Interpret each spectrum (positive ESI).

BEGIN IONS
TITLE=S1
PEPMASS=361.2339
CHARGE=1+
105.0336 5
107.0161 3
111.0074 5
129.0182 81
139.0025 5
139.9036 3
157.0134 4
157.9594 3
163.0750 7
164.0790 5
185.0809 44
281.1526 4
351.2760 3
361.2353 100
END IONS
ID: [M+Na]+ of C20H34O4; best candidate, uncertain: CC(C)(C)CC(C)(C)c1ccc(OCCOCCOCCO)cc1. This ion alone may not settle the call. tR 6.0 min.
Peak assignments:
- m/z 361.2353 precursor
- m/z 185.0809 C9H13O4+ loss of C11H21Na
- m/z 163.0750 C10H11O2+ loss of C10H23NaO2
- m/z 129.0182 C5H5O4+
- m/z 111.0074 C5H3O3+
- m/z 105.0336 C7H5O+

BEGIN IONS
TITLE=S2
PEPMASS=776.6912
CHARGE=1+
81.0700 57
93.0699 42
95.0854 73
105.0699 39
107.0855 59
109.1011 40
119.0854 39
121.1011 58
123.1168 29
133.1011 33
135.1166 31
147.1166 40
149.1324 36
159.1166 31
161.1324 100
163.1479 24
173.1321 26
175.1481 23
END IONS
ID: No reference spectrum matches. Formula: undetermined. tR 6.1 min.

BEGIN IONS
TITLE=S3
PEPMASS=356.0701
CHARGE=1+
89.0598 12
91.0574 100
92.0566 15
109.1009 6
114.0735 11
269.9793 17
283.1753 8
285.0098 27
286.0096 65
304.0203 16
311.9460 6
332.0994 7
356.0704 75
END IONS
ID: The ion is C25H10NO2+. Possibly formed in the source. Some main peaks are unassigned, so the spectrum may be mixed. tR 6.3 min.

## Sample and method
Mass spectrometer: Q Exactive
Method: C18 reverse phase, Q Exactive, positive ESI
Run type: blank
Dataset: Lab ETNP 2017 and 2018
